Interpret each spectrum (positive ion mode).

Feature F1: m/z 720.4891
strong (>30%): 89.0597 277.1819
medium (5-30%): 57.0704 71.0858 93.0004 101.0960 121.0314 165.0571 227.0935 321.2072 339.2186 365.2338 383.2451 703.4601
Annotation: Best ion formula, uncertain: C34H74NO12S+. Eluted at 18.8 min.
Assigned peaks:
57.0704 C4H9+
71.0858 C5H11+
89.0597 C4H9O2+
93.0004 C2H5O2S+
101.0960 C6H13O+
121.0314 C4H9O2S+
165.0571 C6H13O3S+
321.2072 C22H27NO+•
383.2451 C18H39O6S+

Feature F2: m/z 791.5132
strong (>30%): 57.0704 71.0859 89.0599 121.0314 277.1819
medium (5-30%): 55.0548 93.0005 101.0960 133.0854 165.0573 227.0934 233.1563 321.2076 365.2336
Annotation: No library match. Formula: undetermined. Small ions: 133.0854 C6H13O3+, 101.0960 C6H13O+, 89.0599 C4H9O2+, 71.0859 C5H11+. Often a marker: 89.0599 (polyethylene glycol unit); isomers are possible. Eluted at 18.6 min.

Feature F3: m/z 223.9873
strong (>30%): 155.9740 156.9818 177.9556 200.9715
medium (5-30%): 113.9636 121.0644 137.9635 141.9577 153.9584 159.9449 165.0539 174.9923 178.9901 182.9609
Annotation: Reads as inorganic or metal-containing ion. Eluted at 18.6 min.

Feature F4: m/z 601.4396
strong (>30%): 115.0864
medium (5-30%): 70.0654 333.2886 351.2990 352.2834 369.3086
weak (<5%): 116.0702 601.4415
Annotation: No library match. Formula: undetermined. Small ions: 115.0864 C5H11N2O+, 70.0654 C4H8N+. Often a marker: 70.0654 (proline immonium); isomers are possible. Eluted at 18.7 min.

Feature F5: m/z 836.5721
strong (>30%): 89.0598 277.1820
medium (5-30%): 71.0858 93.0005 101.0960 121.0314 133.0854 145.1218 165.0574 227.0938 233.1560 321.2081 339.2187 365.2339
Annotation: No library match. Formula: undetermined. Small ions: 145.1218 C8H17O2+, 133.0854 C6H13O3+, 101.0960 C6H13O+, 89.0598 C4H9O2+, 71.0858 C5H11+. Often a marker: 89.0598 (polyethylene glycol unit); isomers are possible. Eluted at 18.6 min.

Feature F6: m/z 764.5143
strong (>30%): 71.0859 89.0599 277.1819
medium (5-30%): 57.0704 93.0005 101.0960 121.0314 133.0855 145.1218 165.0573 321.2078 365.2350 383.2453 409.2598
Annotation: Best ion formula, uncertain: C36H78NO13S+. Eluted at 18.7 min.
Assigned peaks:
57.0704 C4H9+
71.0859 C5H11+
89.0599 C4H9O2+
93.0005 C2H5O2S+
101.0960 C6H13O+
121.0314 C4H9O2S+
133.0855 C6H13O3+
145.1218 C8H17O2+
165.0573 C6H13O3S+
365.2350 C18H37O5S+
383.2453 C18H39O6S+
409.2598 C20H41O6S+

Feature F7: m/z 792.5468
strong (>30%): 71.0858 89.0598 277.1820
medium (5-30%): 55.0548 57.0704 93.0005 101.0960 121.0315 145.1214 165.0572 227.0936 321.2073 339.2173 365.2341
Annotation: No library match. Formula: undetermined. Small ions: 101.0960 C6H13O+, 89.0598 C4H9O2+, 71.0858 C5H11+. Often a marker: 89.0598 (polyethylene glycol unit); isomers are possible. Eluted at 18.7 min.

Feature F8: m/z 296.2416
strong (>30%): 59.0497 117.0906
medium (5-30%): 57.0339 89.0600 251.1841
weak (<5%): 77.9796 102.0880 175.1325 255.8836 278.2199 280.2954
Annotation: C14H34NO5+; most likely C14H30O5 as [M+NH4]+. No structure assigned. Eluted at 18.9 min.
Candidates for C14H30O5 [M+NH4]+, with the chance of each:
CCOCC(C)OCC(C)OCC(C)OCC(C)O, p=0.27
2-[2-[2-(2-ethoxypropoxy)propoxy]propoxy]propan-1-ol, CCOC(C)COC(C)COC(C)COC(C)CO, p=0.08
CCOCCCOCCCOCCCOCCCO (in silico), p=0.03
other, p=0.62
Assigned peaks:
57.0339 C3H5O+
59.0497 C3H7O+
89.0600 C4H9O2+
117.0906 C6H13O2+
251.1841 C12H27O5+

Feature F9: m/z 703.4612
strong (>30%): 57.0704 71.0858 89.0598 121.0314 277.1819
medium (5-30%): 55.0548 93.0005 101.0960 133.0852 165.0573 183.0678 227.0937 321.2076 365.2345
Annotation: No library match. Formula: undetermined. Small ions: 133.0852 C6H13O3+, 101.0960 C6H13O+, 89.0598 C4H9O2+, 71.0858 C5H11+. Often a marker: 89.0598 (polyethylene glycol unit); isomers are possible. Eluted at 18.8 min.

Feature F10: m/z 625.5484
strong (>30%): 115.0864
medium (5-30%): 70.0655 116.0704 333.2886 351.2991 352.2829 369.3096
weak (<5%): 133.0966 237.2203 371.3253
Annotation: [M+H]+ of C37H72N2O5; a weak lead is CCCCCCCCCCCCCCCC(=O)OC(CCCCCCCCCCCCC)CC(=O)NC(CCCN)C(=O)O or something close to it. Likely class: Carboxylic acids and derivatives. Eluted at 18.7 min.
Candidates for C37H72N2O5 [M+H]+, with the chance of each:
CCCCCCCCCCCCCCCC(=O)OC(CCCCCCCCCCCCC)CC(=O)NC(CCCN)C(=O)O, p=0.42
CCCCCCCCCCCCCCCC(=O)OC(CCCCCCCC)CCCCCCC(=O)NC(CCCN)C(=O)O, p=0.04
other, p=0.54
Assigned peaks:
70.0655 C4H8N+
115.0864 C5H11N2O+
116.0704 C5H10NO2+
237.2203 C16H29O+
333.2886 C21H37N2O+
351.2991 C21H39N2O2+
352.2829 C21H38NO3+
369.3096 C21H41N2O3+
371.3253 C21H43N2O3+

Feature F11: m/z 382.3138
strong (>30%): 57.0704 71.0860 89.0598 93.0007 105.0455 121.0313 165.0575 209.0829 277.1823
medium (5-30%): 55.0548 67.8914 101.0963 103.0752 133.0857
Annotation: Best ion formula, uncertain: C19H44NO6+. Eluted at 18.8 min.

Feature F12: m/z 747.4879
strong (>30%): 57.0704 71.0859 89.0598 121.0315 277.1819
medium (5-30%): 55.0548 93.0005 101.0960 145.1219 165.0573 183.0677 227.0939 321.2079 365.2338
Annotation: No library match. Formula: undetermined. Small ions: 145.1219 C8H17O2+, 101.0960 C6H13O+, 89.0598 C4H9O2+, 71.0859 C5H11+. Often a marker: 89.0598 (polyethylene glycol unit); isomers are possible. Eluted at 18.7 min.

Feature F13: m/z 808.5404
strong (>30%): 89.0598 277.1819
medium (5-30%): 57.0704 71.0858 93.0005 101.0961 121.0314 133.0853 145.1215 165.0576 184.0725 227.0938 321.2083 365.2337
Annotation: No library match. Formula: undetermined. Small ions: 145.1215 C8H17O2+, 133.0853 C6H13O3+, 101.0961 C6H13O+, 89.0598 C4H9O2+, 71.0858 C5H11+. Often a marker: 89.0598 (polyethylene glycol unit); isomers are possible. Eluted at 18.6 min.

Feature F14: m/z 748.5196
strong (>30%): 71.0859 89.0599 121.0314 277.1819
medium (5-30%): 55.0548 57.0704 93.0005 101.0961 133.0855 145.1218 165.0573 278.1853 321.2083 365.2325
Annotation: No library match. Formula: undetermined. Small ions: 145.1218 C8H17O2+, 133.0855 C6H13O3+, 101.0961 C6H13O+, 89.0599 C4H9O2+, 71.0859 C5H11+. Often a marker: 89.0599 (polyethylene glycol unit); isomers are possible. Eluted at 18.8 min.

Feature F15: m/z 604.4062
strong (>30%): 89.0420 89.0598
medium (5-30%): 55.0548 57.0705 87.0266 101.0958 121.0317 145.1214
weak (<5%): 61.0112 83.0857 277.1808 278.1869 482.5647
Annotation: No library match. Formula: undetermined. Small ions: 101.0958 C6H13O+, 89.0598 C4H9O2+. Often a marker: 89.0598 (polyethylene glycol unit); isomers are possible. Eluted at 18.8 min.

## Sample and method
Sample origin: Polaribacter porphyrae
Mass spectrometer: Q Exactive Plus
Study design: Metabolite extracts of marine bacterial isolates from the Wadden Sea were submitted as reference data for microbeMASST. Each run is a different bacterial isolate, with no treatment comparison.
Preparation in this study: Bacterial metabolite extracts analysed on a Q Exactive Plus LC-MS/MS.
Material: bacterial metabolite extract
Setting: Wadden Sea isolate
Project: microbeMASST submission MPI Bremen
Tags: Bacteria, Metabolite extract
